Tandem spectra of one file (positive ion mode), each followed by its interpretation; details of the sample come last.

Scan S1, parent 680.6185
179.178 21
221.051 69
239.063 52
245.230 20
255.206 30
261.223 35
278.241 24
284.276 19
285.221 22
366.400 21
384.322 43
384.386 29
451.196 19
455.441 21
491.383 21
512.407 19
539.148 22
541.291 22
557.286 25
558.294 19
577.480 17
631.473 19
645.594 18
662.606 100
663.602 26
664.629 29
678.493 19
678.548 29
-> Ion formula probably C42H82NO5+. Some main peaks are unassigned, so the spectrum may be mixed. Observed at 661 s.

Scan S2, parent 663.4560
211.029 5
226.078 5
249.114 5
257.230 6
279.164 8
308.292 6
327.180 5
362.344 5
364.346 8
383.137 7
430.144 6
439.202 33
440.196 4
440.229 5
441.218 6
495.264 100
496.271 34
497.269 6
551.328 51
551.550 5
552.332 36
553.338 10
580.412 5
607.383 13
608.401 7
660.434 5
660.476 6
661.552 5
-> [M+H]+ of C42H63O4P, probably Tris(2,4-di-tert-butylphenyl)phosphate, CC(C)(C)c1ccc(OP(=O)(Oc2ccc(C(C)(C)C)cc2C(C)(C)C)Oc2ccc(C(C)(C)C)cc2C(C)(C)C)c(C(C)(C)C)c1. Likely class: Organic phosphoric acids and derivatives. Observed at 680 s.
Chance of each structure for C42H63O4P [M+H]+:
- Tris(2,4-di-tert-butylphenyl)phosphate, CC(C)(C)c1ccc(OP(=O)(Oc2ccc(C(C)(C)C)cc2C(C)(C)C)Oc2ccc(C(C)(C)C)cc2C(C)(C)C)c(C(C)(C)C)c1: 0.80
- not listed: 0.20
Peak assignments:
- 439.202 = C26H32O4P+
- 441.218 = C26H34O4P+
- 495.264 = C30H40O4P+ (C12H24 lost)
- 496.271 = C30H41O4P+•
- 551.328 = C34H48O4P+ (C8H16 lost)

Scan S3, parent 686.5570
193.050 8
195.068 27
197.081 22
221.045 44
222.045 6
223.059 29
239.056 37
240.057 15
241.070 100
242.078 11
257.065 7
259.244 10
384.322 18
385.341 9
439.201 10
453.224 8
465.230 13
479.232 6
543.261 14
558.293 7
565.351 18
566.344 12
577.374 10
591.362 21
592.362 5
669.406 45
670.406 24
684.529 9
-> Ion formula probably C39H76NO8+. A better scan would help confirm this. Observed at 659 s.

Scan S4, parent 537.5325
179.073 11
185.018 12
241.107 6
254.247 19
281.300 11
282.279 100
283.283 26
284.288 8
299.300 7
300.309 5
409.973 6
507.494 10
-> [M+H]+ of C34H68N2O2; a weak lead is N-[2-(hexadecanoylamino)ethyl]hexadecanamide, CCCCCCCCCCCCCCCC(=O)NCCNC(=O)CCCCCCCCCCCCCCC or something close to it. A better scan would help confirm this. Observed at 684 s.
Chance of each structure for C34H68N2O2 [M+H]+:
- N-[2-(hexadecanoylamino)ethyl]hexadecanamide, CCCCCCCCCCCCCCCC(=O)NCCNC(=O)CCCCCCCCCCCCCCC: 0.68
- not listed: 0.32
Peak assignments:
- 254.247 = C16H32NO+
- 282.279 = C18H36NO+

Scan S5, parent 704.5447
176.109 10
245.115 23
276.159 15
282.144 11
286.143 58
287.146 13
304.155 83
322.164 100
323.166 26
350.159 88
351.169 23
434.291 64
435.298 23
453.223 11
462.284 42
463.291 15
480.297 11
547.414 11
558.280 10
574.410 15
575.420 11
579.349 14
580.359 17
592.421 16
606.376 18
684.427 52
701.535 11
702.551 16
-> Ranked ion formulas (unconfirmed): C42H74NO7+, score 0.73. The first would be C42H73NO7 as [M+H]+. Under C42H74NO7+: assigned ions: 592.421 C34H58NO7+, 574.410 C34H56NO6+, 480.297 C26H42NO7+, 462.284 C26H40NO6+, 434.291 C25H40NO5+, 350.159 C18H24NO6+, 322.164 C17H24NO5+, 304.155 C17H22NO4+, 286.143 C17H20NO3+, 276.159 C16H22NO3+. Observed at 675 s.

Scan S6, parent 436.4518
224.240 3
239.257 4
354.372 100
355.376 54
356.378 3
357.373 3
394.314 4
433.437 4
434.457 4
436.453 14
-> The ion is C29H58NO+. A better scan would help confirm this. Observed at 671 s.
Peak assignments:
- 354.372 = C23H48NO+ (C6H10 lost)
- 436.453 = C29H58NO+ precursor

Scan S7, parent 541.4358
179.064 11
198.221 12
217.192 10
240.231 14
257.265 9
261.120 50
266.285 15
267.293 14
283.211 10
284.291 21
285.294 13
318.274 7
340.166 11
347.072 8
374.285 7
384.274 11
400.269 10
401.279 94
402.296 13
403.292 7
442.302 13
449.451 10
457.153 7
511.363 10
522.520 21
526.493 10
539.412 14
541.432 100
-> Ion formula probably C30H63NaO4P+. A better scan would help confirm this. Observed at 668 s.

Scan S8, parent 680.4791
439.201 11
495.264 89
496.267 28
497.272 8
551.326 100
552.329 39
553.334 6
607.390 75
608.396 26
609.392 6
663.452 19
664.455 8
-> [M+NH4]+ of C42H63O4P, probably Tris(2,4-di-tert-butylphenyl)phosphate, CC(C)(C)c1ccc(OP(=O)(Oc2ccc(C(C)(C)C)cc2C(C)(C)C)Oc2ccc(C(C)(C)C)cc2C(C)(C)C)c(C(C)(C)C)c1. Likely class: Organic phosphoric acids and derivatives. Observed at 684 s.
Chance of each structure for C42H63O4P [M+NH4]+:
- Tris(2,4-di-tert-butylphenyl)phosphate, CC(C)(C)c1ccc(OP(=O)(Oc2ccc(C(C)(C)C)cc2C(C)(C)C)Oc2ccc(C(C)(C)C)cc2C(C)(C)C)c(C(C)(C)C)c1: 0.80
- not listed: 0.20
Peak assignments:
- 439.201 = C26H32O4P+
- 495.264 = C30H40O4P+ (C12H27N lost)
- 551.326 = C34H48O4P+ (C8H19N lost)
- 607.390 = C38H56O4P+ (C4H11N lost)
- 663.452 = C42H64O4P+ (NH3 lost)

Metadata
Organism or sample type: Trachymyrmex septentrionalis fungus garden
MS platform: maXis
Study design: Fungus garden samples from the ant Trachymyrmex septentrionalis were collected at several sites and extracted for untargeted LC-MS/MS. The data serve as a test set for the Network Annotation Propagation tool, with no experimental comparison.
Sample metadata: method: C18 reversed phase, ESI, maXis Q-TOF; material: fungus garden; extract: dichloromethane/methanol
Study: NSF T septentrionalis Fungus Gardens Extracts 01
